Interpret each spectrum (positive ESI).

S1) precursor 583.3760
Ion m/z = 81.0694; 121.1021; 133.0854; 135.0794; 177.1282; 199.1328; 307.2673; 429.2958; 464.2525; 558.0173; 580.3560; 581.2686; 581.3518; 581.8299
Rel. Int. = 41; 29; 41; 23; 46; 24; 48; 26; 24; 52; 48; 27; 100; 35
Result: By mass alone: 135.0794 C9H11O+, 133.0854 C6H13O3+, 81.0694 C6H9+. RT 5.8 min.

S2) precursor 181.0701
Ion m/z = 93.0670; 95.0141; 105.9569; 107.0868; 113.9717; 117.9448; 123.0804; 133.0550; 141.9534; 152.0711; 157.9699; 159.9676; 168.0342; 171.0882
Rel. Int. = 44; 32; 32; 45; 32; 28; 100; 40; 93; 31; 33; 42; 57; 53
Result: By mass alone: 123.0804 C8H11O+. RT 1.1 min.

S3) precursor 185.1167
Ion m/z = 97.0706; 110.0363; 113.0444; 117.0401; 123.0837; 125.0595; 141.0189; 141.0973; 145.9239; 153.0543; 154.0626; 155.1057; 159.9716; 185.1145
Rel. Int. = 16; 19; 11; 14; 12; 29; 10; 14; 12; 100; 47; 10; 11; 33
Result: Mass differences fit CH2O to 155.1057. By mass alone: 155.1057 C9H15O2+, 125.0595 C7H9O2+. RT 2.0 min.

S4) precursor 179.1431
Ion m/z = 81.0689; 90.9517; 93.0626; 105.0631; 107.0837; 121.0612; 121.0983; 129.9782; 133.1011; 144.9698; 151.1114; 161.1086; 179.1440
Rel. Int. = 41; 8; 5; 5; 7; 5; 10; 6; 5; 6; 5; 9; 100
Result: Mass differences fit C2H4 to 151.1114, C2H6O to 133.1011. By mass alone: 151.1114 C10H15O+, 133.1011 C10H13+. RT 4.2 min.

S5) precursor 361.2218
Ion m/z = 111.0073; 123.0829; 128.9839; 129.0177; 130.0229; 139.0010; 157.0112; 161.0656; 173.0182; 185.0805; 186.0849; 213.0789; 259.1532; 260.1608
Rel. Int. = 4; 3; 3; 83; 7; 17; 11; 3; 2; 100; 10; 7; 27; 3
assignment = C5H3O3+; -; -; C5H5O4+; -; -; -; -; -; C9H13O4+; -; -; C13H23O5+; -
Result: [M+H]+ of C18H32O7; best candidate, uncertain: Tributyl citrate, CCCCOC(=O)CC(O)(CC(=O)OCCCC)C(=O)OCCCC. A better scan would help confirm this. Estimated probability 0.53. RT 6.1 min.
Candidates for C18H32O7 [M+H]+, with the chance of each: Tributyl citrate, CCCCOC(=O)CC(O)(CC(=O)OCCCC)C(=O)OCCCC (53%); tris(2-methylpropyl) 2-hydroxypropane-1,2,3-tricarboxylate, CC(C)COC(=O)CC(O)(CC(=O)OCC(C)C)C(=O)OCC(C)C (11%); CCCCOC(=O)CC(O)(CC(=O)OCC(C)C)C(=O)OCCCC (7%); none of these (29%)

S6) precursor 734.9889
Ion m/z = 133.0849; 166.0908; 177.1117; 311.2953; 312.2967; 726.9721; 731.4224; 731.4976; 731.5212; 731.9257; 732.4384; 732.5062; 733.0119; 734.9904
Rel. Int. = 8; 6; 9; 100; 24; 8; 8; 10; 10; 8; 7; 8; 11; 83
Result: By mass alone: 133.0849 C6H13O3+. RT 7.6 min.

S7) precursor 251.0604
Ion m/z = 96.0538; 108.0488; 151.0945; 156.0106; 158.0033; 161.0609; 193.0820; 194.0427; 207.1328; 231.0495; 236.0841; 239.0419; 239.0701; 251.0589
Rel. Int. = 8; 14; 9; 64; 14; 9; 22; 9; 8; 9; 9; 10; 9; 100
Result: Tentative composition C10H11N4O2S+. A better scan would help confirm this. RT 1.0 min.

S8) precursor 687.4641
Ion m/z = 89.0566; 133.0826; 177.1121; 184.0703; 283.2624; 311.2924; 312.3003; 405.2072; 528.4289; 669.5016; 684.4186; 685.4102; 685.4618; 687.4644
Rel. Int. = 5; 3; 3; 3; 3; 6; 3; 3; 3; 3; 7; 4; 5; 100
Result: Not annotated. RT 7.2 min.

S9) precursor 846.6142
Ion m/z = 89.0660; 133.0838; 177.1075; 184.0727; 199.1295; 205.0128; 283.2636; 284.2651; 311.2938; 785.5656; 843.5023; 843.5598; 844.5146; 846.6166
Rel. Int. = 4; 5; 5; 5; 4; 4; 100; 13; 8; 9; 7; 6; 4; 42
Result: Tentative composition C42H88NO15+. A better scan would help confirm this. RT 7.3 min.

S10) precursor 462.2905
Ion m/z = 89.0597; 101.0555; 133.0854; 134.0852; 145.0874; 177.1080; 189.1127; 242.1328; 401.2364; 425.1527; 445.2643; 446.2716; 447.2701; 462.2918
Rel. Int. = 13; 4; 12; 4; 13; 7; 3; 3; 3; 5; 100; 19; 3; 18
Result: Tentative composition C19H44NO11+. This ion alone may not settle the call. RT 2.2 min.

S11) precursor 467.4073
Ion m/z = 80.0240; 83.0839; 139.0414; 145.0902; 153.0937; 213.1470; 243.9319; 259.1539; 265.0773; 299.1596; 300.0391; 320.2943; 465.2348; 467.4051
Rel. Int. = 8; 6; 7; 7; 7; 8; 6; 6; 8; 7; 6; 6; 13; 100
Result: Tentative composition C27H56NaO4+. This ion alone may not settle the call. RT 9.2 min.
